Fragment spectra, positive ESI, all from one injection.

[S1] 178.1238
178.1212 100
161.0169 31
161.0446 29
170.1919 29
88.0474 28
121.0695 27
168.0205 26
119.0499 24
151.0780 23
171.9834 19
Best ion formula, uncertain: C11H16NO+. This scan alone may not settle the call. Much of the strong signal is not assigned to this ion. RT = 3.6 min

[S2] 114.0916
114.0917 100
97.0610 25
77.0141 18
Best ion formula, uncertain: C6H12NO+. Another ion of the same compound would help confirm this. RT = 4.0 min

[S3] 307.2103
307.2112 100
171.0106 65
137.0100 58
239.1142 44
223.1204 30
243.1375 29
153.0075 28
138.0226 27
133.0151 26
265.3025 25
Not annotated. RT = 3.8 min

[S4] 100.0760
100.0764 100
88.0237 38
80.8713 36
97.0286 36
Best ion formula, uncertain: C5H10NO+. RT = 3.1 min

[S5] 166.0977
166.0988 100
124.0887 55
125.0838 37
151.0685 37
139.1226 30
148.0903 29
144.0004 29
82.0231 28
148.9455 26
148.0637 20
Best ion formula, uncertain: C8H12N3O+. This spectrum alone may not be enough to confirm it. RT = 6.1 min

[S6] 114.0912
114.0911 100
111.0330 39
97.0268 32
Best ion formula, uncertain: C6H12NO+. Another ion of the same compound would help confirm this. RT = 2.9 min

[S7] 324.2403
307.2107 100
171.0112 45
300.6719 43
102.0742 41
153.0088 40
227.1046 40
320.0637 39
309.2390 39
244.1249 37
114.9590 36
No confident match or formula. RT = 2.5 min

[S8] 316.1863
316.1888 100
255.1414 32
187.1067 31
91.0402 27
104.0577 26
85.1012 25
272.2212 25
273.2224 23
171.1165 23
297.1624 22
Fragments with one fitting formula: 85.1012 C6H13+. RT = 5.8 min

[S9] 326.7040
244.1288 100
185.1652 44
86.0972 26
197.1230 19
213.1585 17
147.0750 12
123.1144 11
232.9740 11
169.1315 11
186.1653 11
Fragments with one fitting formula: 86.0972 C5H12N+. RT = 2.7 min

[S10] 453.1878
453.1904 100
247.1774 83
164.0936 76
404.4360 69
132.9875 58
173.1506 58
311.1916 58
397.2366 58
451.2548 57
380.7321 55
Best ion formula, uncertain: C24H30NaO7+. Another ion of the same compound would help confirm this. Much of the strong signal is not assigned to this ion. RT = 5.0 min

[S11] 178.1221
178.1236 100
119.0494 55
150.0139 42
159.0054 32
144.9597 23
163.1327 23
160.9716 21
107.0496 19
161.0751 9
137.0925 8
Fragments with one fitting formula: 107.0496 C7H7O+. RT = 3.1 min

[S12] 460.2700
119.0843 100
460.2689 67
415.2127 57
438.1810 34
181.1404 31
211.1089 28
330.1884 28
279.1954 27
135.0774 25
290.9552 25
Mass differences fit C2H7N to 415.2127. RT = 5.3 min

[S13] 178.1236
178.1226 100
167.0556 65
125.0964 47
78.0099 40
Best ion formula, uncertain: C11H16NO+. This scan alone may not settle the call. RT = 5.6 min.
Peak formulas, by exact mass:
  m/z 125.0964 C8H13O+
  m/z 178.1226 C11H16NO+ precursor

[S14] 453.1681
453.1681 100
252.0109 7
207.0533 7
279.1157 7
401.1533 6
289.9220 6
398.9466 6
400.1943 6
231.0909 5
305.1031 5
Best ion formula, uncertain: C24H30KO6+. Another ion of the same compound would help confirm this. RT = 5.3 min

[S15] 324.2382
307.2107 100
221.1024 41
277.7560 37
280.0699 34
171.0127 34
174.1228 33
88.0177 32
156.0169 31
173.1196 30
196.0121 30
Mass differences fit NH3 to 307.2107. Fragments with one fitting formula: 174.1228 C7H16N3O2+. RT = 1.0 min

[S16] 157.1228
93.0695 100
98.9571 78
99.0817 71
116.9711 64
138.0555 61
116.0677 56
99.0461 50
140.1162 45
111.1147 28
Ion C9H17O2+, likely [M+H]+ of C9H16O2; structure open. RT = 1.2 min

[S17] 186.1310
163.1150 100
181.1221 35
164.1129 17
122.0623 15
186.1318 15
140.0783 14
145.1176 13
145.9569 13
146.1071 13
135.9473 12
Not annotated. RT = 2.6 min

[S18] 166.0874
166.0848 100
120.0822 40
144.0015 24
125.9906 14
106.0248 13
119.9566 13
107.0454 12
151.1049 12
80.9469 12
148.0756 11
Best ion formula, uncertain: C9H12NO2+. This scan alone may not settle the call. RT = 0.8 min

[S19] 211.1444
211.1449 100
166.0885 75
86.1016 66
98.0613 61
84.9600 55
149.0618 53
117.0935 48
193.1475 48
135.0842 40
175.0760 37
Best ion formula, uncertain: C11H19N2O2+. This spectrum alone may not be enough to confirm it. Much of the strong signal is not assigned to this ion. RT = 2.5 min

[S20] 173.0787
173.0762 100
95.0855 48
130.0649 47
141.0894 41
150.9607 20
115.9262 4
No annotation. RT = 5.8 min

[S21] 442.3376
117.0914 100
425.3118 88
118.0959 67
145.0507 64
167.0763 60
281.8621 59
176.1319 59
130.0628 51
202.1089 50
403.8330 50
Mass differences fit NH3 to 425.3118. Fragments with one fitting formula: 117.0914 C6H13O2+. RT = 4.1 min

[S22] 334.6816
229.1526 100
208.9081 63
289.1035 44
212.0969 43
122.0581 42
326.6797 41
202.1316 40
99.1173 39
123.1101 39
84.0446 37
Fragments with one fitting formula: 99.1173 C7H15+, 84.0446 C4H6NO+. RT = 2.9 min

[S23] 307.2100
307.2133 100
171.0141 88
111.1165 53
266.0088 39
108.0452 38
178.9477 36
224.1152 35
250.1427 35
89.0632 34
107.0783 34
Fragments with one fitting formula: 111.1165 C8H15+. RT = 5.6 min

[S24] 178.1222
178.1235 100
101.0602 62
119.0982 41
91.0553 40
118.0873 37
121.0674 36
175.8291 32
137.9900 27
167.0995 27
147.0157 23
Not annotated. RT = 1.9 min

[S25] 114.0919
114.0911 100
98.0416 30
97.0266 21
Best ion formula, uncertain: C6H12NO+. Another ion of the same compound would help confirm this. RT = 5.4 min

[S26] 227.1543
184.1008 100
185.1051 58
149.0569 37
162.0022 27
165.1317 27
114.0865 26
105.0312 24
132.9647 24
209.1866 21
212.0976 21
The ion is C15H19N2+. Much of the strong signal is not assigned to this ion. RT = 3.3 min

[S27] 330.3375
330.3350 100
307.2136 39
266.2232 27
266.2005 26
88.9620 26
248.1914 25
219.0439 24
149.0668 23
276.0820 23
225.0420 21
Best ion formula, uncertain: C20H44NO2+. Much of the strong signal is not assigned to this ion. RT = 5.9 min

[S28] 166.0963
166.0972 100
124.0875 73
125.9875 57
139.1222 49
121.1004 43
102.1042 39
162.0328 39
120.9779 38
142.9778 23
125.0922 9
Fragments with one fitting formula: 121.1004 C9H13+. RT = 5.0 min

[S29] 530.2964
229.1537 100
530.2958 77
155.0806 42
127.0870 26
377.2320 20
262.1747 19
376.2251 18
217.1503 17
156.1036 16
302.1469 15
Fragments with one fitting formula: 127.0870 C6H11N2O+. RT = 3.2 min

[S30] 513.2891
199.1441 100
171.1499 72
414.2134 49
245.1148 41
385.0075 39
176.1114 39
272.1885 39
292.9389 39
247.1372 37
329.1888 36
Fragments with one fitting formula: 171.1499 C9H19N2O+. RT = 3.4 min

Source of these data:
Acquired on: maXis
This injection: run type: blank; method: C18 reversed phase, positive mode, maXis
Study: Surferbiome Ireland
Repository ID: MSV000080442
